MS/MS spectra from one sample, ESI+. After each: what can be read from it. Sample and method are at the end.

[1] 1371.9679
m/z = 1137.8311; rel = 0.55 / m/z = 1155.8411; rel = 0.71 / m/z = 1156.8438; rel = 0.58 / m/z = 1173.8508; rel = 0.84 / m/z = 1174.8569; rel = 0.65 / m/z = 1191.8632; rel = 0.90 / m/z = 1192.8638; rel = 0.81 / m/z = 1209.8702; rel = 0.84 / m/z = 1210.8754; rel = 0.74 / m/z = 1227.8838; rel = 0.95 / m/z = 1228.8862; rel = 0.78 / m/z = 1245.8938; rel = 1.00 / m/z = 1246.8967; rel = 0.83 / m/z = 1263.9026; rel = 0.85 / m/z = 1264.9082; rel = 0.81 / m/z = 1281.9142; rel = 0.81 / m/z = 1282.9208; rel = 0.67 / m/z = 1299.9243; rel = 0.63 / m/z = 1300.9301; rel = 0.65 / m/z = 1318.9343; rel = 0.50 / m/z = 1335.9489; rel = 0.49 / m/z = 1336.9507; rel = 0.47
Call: Losses from the precursor: 2 H2O to 1335.9489. No confident formula. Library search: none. RT 6.4 min.

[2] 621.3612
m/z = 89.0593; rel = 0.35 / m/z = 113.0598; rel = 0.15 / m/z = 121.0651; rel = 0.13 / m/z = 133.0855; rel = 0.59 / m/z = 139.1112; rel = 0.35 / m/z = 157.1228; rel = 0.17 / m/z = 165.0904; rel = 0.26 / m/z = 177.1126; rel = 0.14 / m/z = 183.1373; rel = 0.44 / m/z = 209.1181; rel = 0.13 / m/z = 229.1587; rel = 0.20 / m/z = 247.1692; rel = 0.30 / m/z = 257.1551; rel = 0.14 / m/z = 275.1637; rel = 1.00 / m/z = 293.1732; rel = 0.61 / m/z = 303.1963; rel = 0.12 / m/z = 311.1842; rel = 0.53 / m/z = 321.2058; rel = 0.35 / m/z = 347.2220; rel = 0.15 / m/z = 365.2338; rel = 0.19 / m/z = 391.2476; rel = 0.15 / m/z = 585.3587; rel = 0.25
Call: Possibly a dimer of the ion at 311.1842. By mass alone: 157.1228 C9H17O2+, 121.0651 C8H9O+, 113.0598 C6H9O2+, 89.0593 C4H9O2+. Commonly read as 89.0593 (polyethylene glycol unit), though other structures fit. No confident formula. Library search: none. RT 7.1 min.

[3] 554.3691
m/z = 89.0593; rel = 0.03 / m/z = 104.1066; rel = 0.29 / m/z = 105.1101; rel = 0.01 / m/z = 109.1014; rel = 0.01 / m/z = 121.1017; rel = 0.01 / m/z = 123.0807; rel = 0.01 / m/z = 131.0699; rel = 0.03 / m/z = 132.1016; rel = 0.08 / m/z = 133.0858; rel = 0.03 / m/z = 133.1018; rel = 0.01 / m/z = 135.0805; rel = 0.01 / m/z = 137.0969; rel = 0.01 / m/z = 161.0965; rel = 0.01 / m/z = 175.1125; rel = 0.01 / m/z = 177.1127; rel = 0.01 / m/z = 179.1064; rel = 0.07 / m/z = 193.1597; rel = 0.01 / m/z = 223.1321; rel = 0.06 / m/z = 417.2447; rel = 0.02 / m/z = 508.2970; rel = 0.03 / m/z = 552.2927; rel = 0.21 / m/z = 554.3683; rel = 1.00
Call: Tentative composition C30H52NO8+. Confidence 0.62. RT 6.7 min.
Peaks:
  104.1066: C5H14NO+
  109.1014: C8H13+
  121.1017: C9H13+
  123.0807: C8H11O+
  131.0699: C6H11O3+
  132.1016: C6H14NO2+
  135.0805: C9H11O+
  161.0965: C11H13O+
  179.1064: C11H15O2+
  223.1321: C13H19O3+
  554.3683: C30H52NO8+ (precursor)

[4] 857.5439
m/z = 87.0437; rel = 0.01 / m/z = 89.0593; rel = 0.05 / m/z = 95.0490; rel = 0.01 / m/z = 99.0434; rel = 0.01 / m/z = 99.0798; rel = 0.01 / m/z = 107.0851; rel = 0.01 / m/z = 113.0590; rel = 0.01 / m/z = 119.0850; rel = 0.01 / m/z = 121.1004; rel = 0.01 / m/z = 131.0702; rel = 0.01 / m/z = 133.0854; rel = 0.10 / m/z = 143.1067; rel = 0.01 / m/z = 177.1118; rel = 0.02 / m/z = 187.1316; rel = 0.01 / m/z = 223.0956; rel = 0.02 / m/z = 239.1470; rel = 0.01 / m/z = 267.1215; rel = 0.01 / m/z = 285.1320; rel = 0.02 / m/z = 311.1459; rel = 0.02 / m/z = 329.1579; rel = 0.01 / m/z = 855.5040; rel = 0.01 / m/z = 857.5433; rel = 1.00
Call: By mass alone: 143.1067 C8H15O2+, 131.0702 C6H11O3+, 121.1004 C9H13+, 119.0850 C9H11+, 107.0851 C8H11+, 95.0490 C6H7O+, 89.0593 C4H9O2+, 87.0437 C4H7O2+. Commonly read as 89.0593 (polyethylene glycol unit), though other structures fit. No confident formula. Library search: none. RT 6.7 min.

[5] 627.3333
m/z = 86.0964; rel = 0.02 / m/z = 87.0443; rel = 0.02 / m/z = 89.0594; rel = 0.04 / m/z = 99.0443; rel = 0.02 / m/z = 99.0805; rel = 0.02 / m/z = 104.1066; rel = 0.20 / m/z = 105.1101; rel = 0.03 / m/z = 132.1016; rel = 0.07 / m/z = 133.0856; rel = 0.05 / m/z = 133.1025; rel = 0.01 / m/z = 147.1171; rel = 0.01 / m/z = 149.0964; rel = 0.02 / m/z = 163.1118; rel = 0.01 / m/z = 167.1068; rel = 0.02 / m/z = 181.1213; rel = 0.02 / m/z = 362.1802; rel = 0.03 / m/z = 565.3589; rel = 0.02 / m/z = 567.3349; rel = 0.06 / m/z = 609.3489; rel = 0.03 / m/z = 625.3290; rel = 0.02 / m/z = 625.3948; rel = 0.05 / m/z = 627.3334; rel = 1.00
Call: Tentative composition C30H52NaO12+. This ion alone may not settle the call. RT 5.8 min.

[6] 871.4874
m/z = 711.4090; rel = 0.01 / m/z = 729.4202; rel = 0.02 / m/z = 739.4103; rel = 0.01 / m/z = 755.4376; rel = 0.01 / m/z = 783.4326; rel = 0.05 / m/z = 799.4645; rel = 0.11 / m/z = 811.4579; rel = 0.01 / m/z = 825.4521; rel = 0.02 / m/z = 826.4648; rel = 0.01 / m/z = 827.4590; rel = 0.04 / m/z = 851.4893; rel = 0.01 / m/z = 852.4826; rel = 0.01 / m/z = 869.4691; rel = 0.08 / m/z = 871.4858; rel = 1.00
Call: Likely formula C39H76O19 ([M+Na]+, ion C39H76NaO19+). This ion alone may not settle the call. Confidence 0.76. RT 5.7 min.
Peaks:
  711.4090: C32H64NaO15+
  729.4202: C32H66NaO16+
  739.4103: C33H64NaO16+
  871.4858: C39H76NaO19+ (precursor)

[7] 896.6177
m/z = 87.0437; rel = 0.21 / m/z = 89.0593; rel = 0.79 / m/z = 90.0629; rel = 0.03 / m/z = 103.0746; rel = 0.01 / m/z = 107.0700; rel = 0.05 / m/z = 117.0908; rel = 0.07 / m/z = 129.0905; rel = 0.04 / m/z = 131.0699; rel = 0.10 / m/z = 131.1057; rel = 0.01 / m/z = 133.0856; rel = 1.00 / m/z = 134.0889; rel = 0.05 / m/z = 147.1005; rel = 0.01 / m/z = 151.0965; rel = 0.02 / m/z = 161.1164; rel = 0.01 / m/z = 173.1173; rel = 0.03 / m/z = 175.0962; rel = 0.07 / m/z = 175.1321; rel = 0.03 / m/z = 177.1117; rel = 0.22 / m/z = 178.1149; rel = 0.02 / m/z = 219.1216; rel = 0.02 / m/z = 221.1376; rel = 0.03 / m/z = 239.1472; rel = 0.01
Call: By mass alone: 117.0908 C6H13O2+, 89.0593 C4H9O2+, 87.0437 C4H7O2+. Commonly read as 89.0593 (polyethylene glycol unit), though other structures fit. No confident formula. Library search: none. RT 6.7 min.

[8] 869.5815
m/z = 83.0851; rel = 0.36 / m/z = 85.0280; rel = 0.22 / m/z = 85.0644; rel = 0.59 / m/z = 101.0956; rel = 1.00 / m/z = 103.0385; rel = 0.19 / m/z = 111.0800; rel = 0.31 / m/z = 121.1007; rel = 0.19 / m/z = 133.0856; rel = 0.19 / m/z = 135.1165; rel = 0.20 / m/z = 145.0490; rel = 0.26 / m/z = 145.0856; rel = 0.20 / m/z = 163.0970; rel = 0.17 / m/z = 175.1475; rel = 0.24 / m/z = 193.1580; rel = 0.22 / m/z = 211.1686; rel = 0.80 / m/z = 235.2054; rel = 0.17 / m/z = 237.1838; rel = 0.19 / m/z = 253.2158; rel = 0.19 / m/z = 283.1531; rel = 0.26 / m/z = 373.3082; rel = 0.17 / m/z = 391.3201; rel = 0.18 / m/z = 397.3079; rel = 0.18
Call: By mass alone: 145.0856 C7H13O3+, 135.1165 C10H15+, 121.1007 C9H13+, 103.0385 C4H7O3+, 85.0280 C4H5O2+, 83.0851 C6H11+. No confident formula. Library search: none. RT 6.0 min.

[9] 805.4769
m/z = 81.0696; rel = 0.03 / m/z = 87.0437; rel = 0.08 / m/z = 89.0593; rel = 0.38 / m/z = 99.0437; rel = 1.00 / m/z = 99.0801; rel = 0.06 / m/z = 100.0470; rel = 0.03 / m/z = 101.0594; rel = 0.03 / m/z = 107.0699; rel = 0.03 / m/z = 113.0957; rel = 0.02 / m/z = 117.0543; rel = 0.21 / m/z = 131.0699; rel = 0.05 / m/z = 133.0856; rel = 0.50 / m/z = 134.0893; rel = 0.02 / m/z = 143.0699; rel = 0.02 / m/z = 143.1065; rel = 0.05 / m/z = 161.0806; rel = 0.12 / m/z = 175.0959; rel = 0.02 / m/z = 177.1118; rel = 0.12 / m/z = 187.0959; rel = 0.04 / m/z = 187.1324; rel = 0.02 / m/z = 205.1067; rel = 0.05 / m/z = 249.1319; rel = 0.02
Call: Tentative composition C37H73O18+. This ion alone may not settle the call. Confidence 0.83. RT 5.6 min.
Peaks:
  87.0437: C4H7O2+
  89.0593: C4H9O2+
  99.0437: C5H7O2+
  99.0801: C6H11O+
  117.0543: C5H9O3+
  131.0699: C6H11O3+
  143.1065: C8H15O2+
  161.0806: C7H13O4+
  177.1118: C8H17O4+
  187.0959: C9H15O4+
  205.1067: C9H17O5+

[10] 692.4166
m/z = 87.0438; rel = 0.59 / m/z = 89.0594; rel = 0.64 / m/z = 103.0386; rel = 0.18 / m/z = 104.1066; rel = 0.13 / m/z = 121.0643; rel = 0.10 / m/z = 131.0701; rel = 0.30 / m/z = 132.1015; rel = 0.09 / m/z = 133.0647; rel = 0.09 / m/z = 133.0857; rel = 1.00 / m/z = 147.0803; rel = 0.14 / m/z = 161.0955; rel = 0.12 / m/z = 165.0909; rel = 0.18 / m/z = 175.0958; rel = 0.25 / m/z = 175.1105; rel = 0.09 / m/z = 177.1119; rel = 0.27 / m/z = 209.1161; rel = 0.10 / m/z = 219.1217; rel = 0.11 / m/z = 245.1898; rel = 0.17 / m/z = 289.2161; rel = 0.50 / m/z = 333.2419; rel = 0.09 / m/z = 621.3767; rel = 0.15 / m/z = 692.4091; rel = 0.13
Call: By mass alone: 131.0701 C6H11O3+, 104.1066 C5H14NO+, 103.0386 C4H7O3+, 89.0594 C4H9O2+, 87.0438 C4H7O2+. Commonly read as 89.0594 (polyethylene glycol unit), though other structures fit. No confident formula. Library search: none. RT 7.7 min.

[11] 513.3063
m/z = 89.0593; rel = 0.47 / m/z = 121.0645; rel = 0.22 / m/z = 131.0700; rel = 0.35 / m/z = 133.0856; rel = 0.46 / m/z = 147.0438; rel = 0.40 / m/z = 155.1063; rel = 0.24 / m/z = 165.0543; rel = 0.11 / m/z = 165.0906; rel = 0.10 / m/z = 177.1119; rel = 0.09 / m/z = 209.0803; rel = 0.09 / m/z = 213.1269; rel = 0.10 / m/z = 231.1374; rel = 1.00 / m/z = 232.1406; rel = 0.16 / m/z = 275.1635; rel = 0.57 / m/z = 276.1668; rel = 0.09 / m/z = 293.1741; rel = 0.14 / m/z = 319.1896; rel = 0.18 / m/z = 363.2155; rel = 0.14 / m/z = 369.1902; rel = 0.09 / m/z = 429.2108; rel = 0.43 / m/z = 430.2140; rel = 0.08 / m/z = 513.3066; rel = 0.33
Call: Tentative composition C27H45O9+. Confidence 0.56. RT 6.1 min.
Peaks:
  89.0593: C4H9O2+
  121.0645: C8H9O+
  131.0700: C6H11O3+
  147.0438: C9H7O2+
  155.1063: C9H15O2+
  165.0543: C9H9O3+
  165.0906: C10H13O2+
  177.1119: C8H17O4+
  209.0803: C11H13O4+
  213.1269: C15H17O+
  231.1374: C15H19O2+
  275.1635: C17H23O3+
  293.1741: C17H25O4+
  319.1896: C19H27O4+
  363.2155: C21H31O5+
  369.1902: C19H29O7+
  429.2108: C21H33O9+
  513.3066: C27H45O9+ (precursor)

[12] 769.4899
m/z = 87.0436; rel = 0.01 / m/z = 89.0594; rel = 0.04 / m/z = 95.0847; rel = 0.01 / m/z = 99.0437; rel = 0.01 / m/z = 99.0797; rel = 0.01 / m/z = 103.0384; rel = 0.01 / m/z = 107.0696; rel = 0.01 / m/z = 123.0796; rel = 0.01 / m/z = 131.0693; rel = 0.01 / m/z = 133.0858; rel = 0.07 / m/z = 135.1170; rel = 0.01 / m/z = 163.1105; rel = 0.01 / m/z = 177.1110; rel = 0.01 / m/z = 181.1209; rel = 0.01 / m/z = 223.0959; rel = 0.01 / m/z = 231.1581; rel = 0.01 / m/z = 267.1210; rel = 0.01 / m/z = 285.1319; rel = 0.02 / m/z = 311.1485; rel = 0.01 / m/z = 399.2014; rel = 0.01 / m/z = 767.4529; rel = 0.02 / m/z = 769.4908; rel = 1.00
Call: By mass alone: 135.1170 C10H15+, 107.0696 C4H11O3+, 103.0384 C4H7O3+, 95.0847 C7H11+, 89.0594 C4H9O2+, 87.0436 C4H7O2+. Commonly read as 89.0594 (polyethylene glycol unit), though other structures fit. No confident formula. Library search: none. RT 6.6 min.

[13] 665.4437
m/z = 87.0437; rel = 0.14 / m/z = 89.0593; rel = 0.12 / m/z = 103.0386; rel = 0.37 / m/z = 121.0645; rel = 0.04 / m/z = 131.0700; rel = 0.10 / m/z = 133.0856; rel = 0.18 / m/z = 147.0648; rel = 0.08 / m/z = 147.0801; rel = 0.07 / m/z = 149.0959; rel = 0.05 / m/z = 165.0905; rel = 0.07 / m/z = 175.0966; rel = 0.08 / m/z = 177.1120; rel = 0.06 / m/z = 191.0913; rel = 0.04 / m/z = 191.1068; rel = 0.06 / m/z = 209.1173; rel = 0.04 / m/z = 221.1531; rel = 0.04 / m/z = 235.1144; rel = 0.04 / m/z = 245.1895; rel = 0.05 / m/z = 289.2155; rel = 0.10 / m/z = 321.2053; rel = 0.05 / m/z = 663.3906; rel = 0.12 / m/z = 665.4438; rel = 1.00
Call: By mass alone: 149.0959 C10H13O+, 121.0645 C8H9O+, 103.0386 C4H7O3+, 89.0593 C4H9O2+, 87.0437 C4H7O2+. Commonly read as 89.0593 (polyethylene glycol unit), though other structures fit. No confident formula. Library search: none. RT 7.5 min.

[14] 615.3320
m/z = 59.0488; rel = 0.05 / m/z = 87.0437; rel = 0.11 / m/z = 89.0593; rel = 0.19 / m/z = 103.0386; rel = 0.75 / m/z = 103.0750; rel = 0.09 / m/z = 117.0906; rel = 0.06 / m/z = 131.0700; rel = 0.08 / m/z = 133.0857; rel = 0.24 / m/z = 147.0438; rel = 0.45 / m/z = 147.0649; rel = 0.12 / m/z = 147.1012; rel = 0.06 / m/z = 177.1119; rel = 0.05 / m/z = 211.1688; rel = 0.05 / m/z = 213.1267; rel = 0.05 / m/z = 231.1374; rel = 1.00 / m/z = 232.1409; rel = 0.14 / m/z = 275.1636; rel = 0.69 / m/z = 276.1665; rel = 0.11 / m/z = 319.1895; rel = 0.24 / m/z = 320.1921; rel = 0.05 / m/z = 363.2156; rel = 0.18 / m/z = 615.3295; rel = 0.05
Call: By mass alone: 131.0700 C6H11O3+, 103.0386 C4H7O3+, 89.0593 C4H9O2+, 87.0437 C4H7O2+. Commonly read as 89.0593 (polyethylene glycol unit), though other structures fit. No confident formula. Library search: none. RT 6.3 min.

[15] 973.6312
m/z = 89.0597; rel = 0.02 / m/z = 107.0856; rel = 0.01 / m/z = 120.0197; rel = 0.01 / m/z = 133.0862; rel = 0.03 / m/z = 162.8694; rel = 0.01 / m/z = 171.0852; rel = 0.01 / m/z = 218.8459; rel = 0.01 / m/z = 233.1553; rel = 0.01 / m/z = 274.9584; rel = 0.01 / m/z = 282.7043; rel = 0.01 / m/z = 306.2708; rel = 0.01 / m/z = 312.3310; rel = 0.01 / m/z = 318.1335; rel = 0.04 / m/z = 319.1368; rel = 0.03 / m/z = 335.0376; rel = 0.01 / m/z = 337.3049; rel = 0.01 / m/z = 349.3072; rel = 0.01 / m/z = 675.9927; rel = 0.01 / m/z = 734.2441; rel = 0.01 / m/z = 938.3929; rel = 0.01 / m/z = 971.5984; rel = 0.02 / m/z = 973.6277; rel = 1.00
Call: Tentative composition C46H94NaO19+. This ion alone may not settle the call. RT 7.7 min.

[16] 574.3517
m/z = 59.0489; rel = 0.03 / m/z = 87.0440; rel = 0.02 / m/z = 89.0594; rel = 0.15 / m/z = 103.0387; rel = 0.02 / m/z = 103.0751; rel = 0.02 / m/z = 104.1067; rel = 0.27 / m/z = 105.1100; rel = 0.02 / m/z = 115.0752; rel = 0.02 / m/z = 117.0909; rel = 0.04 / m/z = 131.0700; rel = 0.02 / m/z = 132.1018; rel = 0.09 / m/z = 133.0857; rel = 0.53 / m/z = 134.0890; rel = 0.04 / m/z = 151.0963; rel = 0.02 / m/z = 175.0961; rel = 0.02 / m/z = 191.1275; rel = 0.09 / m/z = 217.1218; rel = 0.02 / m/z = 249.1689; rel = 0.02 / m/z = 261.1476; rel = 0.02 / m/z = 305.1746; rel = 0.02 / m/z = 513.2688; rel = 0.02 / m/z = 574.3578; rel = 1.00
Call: By mass alone: 132.1018 C6H14NO2+, 117.0909 C6H13O2+, 104.1067 C5H14NO+, 89.0594 C4H9O2+, 59.0489 C3H7O+. Commonly read as 104.1067 (choline), 89.0594 (polyethylene glycol unit), though other structures fit. Ranked ion formulas (unconfirmed): C29H53NO8P+ 0.13. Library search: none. RT 5.8 min.

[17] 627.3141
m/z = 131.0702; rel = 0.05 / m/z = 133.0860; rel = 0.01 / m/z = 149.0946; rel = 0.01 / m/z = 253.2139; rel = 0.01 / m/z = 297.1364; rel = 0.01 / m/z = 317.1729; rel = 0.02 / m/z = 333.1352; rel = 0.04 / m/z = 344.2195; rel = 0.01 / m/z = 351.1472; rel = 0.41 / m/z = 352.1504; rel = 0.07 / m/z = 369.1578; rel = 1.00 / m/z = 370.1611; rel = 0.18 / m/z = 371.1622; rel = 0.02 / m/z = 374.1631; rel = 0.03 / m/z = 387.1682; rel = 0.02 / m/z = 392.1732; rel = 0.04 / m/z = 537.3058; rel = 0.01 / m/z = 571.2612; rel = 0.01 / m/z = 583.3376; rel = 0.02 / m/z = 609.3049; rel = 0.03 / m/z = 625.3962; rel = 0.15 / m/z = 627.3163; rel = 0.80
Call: No confident formula. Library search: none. RT 7.9 min.

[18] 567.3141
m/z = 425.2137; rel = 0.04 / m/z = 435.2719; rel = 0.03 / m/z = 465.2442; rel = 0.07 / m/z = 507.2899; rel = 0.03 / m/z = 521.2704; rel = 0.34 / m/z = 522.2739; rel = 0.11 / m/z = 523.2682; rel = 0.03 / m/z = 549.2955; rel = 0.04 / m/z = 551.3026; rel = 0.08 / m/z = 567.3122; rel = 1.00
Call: Tentative composition C28H48NaO10+. Confidence 0.80. RT 6.6 min.
Peaks:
  425.2137: C20H34NaO8+
  435.2719: C23H40NaO6+
  465.2442: C23H38NaO8+
  507.2899: C26H44NaO8+
  521.2704: C26H42NaO9+
  567.3122: C28H48NaO10+ (precursor)

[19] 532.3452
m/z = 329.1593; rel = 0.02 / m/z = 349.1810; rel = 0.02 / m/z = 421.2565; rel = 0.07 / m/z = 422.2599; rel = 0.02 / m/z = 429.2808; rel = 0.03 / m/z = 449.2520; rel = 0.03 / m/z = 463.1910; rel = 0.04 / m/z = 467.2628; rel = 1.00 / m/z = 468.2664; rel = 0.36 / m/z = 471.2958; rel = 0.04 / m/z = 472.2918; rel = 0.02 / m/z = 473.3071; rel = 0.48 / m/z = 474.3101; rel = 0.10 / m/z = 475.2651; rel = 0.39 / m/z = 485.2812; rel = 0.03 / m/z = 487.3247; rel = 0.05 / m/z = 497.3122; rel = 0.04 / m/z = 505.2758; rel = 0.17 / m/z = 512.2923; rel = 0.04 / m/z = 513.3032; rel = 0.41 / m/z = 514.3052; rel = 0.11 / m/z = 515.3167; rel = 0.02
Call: Tentative composition C27H50NO9+. A better scan would help confirm this. Some main peaks are unassigned, so the spectrum may be mixed. RT 7.1 min.

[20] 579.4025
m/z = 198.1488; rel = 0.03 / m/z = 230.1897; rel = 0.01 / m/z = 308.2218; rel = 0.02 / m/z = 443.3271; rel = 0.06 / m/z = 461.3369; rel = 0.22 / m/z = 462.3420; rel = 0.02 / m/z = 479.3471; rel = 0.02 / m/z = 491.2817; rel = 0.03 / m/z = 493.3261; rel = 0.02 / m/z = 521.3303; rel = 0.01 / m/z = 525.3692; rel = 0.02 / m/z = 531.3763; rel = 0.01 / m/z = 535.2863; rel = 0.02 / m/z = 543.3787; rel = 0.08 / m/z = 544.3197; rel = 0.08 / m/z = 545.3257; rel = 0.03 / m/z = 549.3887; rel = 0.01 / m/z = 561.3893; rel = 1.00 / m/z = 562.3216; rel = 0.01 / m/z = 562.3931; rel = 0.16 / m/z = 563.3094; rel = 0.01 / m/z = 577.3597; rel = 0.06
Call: Probably LPG O-24:2, C30H59O8P, as [M+H]+. A better scan would help confirm this. Confidence 0.76. RT 5.7 min.
Peaks:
  443.3271: C25H48O4P+
  461.3369: C25H50O5P+
  543.3787: C30H56O6P+
  561.3893: C30H58O7P+

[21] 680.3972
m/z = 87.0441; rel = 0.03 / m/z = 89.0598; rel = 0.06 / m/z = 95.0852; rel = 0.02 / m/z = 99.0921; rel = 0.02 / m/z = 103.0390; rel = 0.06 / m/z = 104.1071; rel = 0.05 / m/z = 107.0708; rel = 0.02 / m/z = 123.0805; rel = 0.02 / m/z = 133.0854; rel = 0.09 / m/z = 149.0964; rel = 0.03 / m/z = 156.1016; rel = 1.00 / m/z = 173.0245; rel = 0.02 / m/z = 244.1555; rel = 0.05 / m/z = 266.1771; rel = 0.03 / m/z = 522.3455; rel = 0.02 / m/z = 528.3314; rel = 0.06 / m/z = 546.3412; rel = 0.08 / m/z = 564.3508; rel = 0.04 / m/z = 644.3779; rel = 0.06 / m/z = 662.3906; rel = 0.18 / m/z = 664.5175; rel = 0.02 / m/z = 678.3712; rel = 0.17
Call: Tentative composition C36H58NO11+. Confidence 0.61. RT 5.6 min.
Peaks:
  89.0598: C4H9O2+
  103.0390: C4H7O3+
  104.1071: C5H14NO+
  156.1016: C8H14NO2+
  528.3314: C31H46NO6+
  546.3412: C31H48NO7+
  644.3779: C36H54NO9+
  662.3906: C36H56NO10+

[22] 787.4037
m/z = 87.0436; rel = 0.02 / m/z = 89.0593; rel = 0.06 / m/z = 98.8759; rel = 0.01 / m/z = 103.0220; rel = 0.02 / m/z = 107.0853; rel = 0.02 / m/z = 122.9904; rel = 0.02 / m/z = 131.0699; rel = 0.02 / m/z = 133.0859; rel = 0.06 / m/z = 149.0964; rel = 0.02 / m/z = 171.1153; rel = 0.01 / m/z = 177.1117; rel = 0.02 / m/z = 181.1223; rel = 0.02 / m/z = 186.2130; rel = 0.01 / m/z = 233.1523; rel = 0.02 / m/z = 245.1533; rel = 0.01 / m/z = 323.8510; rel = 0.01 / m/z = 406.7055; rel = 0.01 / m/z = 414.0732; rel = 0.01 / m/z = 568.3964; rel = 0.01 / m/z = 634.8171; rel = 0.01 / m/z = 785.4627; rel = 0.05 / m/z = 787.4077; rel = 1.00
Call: By mass alone: 149.0964 C10H13O+, 107.0853 C8H11+, 89.0593 C4H9O2+, 87.0436 C4H7O2+. Commonly read as 89.0593 (polyethylene glycol unit), though other structures fit. No confident formula. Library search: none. RT 6.5 min.

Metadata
Organism: Ostreopsis
Instrument: LTQ Orbitrap Elite
Extract: PPL solid phase extraction at pH 8
Material: culture supernatant
Method: HCD 25 fragmentation
Dataset: Non-targted LC-MS/MS of Ostreopsis exometabolome from culture PPL extracts and PLTX standard
